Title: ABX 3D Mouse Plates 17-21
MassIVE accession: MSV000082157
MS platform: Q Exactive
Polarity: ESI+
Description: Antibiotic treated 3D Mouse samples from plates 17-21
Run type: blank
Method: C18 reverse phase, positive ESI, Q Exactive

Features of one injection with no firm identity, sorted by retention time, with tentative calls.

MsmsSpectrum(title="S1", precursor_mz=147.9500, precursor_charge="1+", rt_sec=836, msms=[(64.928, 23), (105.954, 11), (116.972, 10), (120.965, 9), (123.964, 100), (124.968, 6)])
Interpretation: Reads as inorganic or metal-containing ion.

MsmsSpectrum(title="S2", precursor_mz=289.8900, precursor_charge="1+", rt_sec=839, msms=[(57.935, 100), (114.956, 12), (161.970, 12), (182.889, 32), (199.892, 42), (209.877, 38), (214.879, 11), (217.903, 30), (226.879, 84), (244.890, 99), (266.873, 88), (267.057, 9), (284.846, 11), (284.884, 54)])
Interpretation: Reads as inorganic or metal-containing ion.

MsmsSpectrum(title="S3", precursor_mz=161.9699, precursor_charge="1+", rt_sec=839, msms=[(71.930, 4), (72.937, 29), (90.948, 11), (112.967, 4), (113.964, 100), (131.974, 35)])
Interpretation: Reads as inorganic or metal-containing ion.

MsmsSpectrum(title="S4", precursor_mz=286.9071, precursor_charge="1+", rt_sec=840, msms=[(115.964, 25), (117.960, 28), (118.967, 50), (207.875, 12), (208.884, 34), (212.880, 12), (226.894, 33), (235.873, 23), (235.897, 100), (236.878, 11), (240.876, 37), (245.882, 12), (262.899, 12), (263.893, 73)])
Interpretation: Reads as inorganic or metal-containing ion.

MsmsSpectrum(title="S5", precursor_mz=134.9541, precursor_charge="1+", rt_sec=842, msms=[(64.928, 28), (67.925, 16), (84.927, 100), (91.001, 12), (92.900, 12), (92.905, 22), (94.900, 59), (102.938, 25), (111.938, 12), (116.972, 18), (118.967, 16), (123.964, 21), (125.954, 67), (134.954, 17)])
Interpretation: Reads as inorganic or metal-containing ion.

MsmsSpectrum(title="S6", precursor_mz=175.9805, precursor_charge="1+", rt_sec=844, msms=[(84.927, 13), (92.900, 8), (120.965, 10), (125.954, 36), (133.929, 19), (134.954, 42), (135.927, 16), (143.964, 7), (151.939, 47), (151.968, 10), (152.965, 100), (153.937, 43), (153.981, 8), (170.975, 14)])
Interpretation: Reads as inorganic or metal-containing ion.

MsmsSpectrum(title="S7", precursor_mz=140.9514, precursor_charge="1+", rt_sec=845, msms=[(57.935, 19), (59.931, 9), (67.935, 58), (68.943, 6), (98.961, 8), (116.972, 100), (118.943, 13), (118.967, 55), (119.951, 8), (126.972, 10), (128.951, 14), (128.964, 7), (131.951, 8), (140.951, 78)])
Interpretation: Reads as inorganic or metal-containing ion.

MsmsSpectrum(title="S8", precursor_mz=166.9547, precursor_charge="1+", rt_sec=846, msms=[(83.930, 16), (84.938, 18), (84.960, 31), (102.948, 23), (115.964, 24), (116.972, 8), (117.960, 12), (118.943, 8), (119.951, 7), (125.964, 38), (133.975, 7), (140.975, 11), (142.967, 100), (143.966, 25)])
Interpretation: Reads as inorganic or metal-containing ion.

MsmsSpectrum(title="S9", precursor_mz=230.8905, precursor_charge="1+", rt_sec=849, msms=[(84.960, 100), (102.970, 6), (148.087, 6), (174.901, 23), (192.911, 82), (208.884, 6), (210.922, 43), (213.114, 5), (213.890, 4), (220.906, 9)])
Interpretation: Reads as inorganic or metal-containing ion.

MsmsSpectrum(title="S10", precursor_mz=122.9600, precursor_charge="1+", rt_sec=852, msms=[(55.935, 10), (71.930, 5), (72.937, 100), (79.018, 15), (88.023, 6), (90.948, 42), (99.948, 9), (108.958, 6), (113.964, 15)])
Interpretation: Reads as inorganic or metal-containing ion.

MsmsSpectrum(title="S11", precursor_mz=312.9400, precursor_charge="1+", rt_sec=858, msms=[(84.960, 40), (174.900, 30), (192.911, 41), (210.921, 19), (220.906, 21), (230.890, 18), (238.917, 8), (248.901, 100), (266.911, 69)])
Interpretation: Reads as inorganic or metal-containing ion.

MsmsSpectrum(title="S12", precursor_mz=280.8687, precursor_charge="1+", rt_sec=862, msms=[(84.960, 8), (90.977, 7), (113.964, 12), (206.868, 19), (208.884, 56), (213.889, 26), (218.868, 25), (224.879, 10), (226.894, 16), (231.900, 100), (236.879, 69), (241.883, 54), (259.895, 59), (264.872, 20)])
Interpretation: Reads as inorganic or metal-containing ion.

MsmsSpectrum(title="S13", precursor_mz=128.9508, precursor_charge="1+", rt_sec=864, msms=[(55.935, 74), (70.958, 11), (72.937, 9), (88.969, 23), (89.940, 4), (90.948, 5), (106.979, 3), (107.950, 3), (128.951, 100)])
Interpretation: Reads as inorganic or metal-containing ion.

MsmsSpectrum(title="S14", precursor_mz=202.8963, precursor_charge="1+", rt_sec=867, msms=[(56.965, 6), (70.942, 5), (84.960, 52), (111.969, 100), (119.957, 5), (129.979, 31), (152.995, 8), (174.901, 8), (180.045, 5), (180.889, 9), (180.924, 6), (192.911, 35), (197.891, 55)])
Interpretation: Reads as inorganic or metal-containing ion.

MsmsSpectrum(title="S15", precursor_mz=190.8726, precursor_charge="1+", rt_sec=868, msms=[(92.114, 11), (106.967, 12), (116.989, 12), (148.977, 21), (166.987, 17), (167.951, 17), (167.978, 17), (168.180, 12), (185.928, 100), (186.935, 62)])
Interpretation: Reads as inorganic or metal-containing ion.

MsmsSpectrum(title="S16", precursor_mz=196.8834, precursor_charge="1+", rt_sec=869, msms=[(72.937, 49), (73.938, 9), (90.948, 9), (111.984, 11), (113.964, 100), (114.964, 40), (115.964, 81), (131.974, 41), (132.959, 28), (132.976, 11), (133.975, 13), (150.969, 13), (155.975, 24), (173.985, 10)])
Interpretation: Reads as inorganic or metal-containing ion.

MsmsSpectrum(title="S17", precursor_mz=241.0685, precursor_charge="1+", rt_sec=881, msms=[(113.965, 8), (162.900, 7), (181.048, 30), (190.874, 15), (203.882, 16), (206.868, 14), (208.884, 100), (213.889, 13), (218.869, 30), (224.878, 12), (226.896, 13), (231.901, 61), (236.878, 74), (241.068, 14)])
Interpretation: Ion formula C9H14NaO6+; adduct and structure open. Much of the strong signal is not assigned to this ion.

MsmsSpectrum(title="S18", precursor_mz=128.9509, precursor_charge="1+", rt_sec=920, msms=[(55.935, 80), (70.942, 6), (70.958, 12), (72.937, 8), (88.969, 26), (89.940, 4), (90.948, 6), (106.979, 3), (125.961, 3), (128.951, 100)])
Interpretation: Reads as inorganic or metal-containing ion.

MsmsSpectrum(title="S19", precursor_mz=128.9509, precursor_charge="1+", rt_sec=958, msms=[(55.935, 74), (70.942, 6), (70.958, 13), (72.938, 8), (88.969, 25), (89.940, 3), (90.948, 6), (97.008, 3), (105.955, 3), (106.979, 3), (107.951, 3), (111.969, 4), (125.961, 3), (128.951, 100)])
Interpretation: Reads as inorganic or metal-containing ion.
